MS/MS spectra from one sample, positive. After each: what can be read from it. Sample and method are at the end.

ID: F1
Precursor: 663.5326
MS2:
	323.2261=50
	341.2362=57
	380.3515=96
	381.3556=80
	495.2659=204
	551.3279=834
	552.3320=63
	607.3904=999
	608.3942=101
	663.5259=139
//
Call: Composition C39H76KO5+; not identified further. This ion alone may not settle the call. Some main peaks are unassigned, so the spectrum may be mixed. Observed at 565 s. Collision energy 23.

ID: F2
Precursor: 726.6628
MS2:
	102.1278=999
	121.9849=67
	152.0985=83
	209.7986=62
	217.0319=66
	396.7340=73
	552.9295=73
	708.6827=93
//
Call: Tentative composition C44H88NO6+. This scan alone may not settle the call. Observed at 565 s. Collision energy 23.

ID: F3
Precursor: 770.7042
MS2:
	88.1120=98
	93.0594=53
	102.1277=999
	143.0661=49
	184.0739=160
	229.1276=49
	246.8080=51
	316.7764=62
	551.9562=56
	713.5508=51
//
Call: No confident formula. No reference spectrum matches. Observed at 566 s. Collision energy 23.

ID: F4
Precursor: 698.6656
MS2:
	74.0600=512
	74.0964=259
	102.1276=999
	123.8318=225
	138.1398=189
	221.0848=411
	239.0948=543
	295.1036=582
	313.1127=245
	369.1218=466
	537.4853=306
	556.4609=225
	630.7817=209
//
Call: Tentative composition C43H88NO5+. This scan alone may not settle the call. Observed at 566 s. Collision energy 23.

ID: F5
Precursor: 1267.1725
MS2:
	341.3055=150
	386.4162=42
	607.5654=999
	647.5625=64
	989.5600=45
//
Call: Composition C78H156NO10+; not identified further. This ion alone may not settle the call. Some main peaks are unassigned, so the spectrum may be mixed. Observed at 566 s. Collision energy 23.

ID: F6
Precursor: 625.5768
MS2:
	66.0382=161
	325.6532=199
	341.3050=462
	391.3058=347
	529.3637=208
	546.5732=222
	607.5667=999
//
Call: Tentative composition C39H77O5+. Observed at 566 s. Collision energy 23.
Peak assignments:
- m/z 341.3050 C21H41O3+
- m/z 607.5667 C39H75O4+ (loss of H2O)

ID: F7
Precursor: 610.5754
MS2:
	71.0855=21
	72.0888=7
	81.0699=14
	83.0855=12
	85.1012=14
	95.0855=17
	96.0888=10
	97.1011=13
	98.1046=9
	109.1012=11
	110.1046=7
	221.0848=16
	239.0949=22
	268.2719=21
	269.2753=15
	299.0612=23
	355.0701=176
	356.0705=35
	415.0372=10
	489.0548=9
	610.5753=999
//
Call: Likely siloxane background ion. The spectrum may be mixed. Observed at 566 s. Collision energy 23.

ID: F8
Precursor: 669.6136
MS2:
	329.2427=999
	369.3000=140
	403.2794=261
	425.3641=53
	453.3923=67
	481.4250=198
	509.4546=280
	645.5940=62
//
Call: Tentative formulas, best first: C40H81N2O5+ (score 0.31, explains 51%). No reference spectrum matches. Observed at 566 s. Collision energy 23.

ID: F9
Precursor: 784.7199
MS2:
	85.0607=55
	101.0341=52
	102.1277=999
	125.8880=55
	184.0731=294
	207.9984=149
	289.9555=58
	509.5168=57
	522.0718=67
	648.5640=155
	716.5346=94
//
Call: No confident formula. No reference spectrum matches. Observed at 567 s. Collision energy 23.

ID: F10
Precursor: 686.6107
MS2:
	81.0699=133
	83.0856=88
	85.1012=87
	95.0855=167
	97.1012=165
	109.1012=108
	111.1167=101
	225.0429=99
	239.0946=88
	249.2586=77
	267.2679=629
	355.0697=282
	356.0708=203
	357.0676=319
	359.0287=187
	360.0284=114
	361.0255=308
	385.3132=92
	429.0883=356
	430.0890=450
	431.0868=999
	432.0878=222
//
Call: No confident formula. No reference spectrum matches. The spectrum may be mixed. Observed at 567 s. Collision energy 23.

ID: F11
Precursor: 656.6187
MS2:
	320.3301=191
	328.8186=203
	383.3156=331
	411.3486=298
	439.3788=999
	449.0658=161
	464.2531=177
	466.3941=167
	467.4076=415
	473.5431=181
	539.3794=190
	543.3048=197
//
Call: Tentative composition C40H82NO5+. Some main peaks are unassigned, so the spectrum may be mixed. Observed at 567 s. Collision energy 23.

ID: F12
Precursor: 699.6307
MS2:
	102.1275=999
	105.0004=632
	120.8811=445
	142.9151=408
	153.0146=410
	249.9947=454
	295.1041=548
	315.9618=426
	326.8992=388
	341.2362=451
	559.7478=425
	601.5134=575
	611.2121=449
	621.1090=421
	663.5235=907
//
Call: Tentative composition C42H84NO6+. What was isolated is the M+1 isotope of that ion. The spectrum may be mixed. Observed at 568 s. Collision energy 23.

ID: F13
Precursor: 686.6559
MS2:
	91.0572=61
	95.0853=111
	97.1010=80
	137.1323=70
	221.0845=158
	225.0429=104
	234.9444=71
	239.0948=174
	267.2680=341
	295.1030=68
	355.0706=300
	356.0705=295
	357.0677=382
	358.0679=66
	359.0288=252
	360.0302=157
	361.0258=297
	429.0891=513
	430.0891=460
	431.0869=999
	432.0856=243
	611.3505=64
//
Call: No confident formula. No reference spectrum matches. The spectrum may be mixed. Observed at 568 s. Collision energy 23.

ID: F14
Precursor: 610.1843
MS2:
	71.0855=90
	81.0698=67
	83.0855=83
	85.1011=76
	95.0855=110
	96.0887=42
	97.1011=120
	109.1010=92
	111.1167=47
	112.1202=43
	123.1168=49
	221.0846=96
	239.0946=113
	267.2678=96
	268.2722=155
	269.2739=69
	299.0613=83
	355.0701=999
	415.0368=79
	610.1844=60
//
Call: Likely siloxane background ion. This scan alone may not settle the call. The spectrum may be mixed. Observed at 569 s. Collision energy 23.

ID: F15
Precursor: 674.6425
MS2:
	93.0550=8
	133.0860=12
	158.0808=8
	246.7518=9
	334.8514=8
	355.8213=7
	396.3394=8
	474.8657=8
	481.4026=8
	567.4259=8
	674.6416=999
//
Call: Composition C42H85NNaO3+; not identified further. This ion alone may not settle the call. Observed at 570 s. Collision energy 23.

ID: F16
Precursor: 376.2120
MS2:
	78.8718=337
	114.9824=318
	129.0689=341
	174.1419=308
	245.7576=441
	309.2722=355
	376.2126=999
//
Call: Tentative composition C21H30NO5+. This scan alone may not settle the call. Observed at 570 s. Collision energy 23.

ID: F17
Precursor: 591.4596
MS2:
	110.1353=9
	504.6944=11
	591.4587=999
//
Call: Tentative composition C34H64NaO6+. This scan alone may not settle the call. Observed at 570 s. Collision energy 23.

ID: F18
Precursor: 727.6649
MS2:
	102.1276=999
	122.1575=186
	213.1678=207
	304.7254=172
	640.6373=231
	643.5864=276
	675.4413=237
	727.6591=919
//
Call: Tentative composition C44H88NO6+. What was isolated is the M+1 isotope of that ion. Observed at 573 s. Collision energy 23.

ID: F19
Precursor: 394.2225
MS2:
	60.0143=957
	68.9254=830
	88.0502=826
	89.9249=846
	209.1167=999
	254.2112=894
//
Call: Tentative composition C21H32NO6+. This ion alone may not settle the call. Observed at 574 s. Collision energy 23.

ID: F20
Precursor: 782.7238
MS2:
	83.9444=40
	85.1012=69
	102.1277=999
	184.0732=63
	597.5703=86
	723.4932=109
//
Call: Tentative composition C48H96NO6+. This scan alone may not settle the call. Observed at 576 s. Collision energy 23.
Peak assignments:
- m/z 85.1012 C6H13+

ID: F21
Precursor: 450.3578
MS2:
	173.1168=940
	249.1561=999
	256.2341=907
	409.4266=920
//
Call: Tentative composition C27H48NO4+. Some main peaks are unassigned, so the spectrum may be mixed. Observed at 577 s. Collision energy 23.

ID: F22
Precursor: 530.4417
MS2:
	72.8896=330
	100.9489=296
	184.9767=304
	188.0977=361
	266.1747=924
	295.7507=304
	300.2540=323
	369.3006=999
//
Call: Tentative composition C30H60NO6+. This scan alone may not settle the call. Observed at 577 s. Collision energy 23.
Peak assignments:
- m/z 266.1747 C15H24NO3+
- m/z 300.2540 C17H34NO3+
- m/z 369.3006 C22H41O4+

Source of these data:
Species: Homo sapiens
Mass spectrometer: Thermo Orbitrap Exploris 240
Preparation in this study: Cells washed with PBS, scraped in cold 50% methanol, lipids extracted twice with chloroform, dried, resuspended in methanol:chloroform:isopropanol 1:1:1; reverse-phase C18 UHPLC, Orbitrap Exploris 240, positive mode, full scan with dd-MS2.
Strain: HFF-hTERT fibroblasts
Time: 48 hours post infection
Treatment: mock infection
Material: cultured fibroblast cells
Sample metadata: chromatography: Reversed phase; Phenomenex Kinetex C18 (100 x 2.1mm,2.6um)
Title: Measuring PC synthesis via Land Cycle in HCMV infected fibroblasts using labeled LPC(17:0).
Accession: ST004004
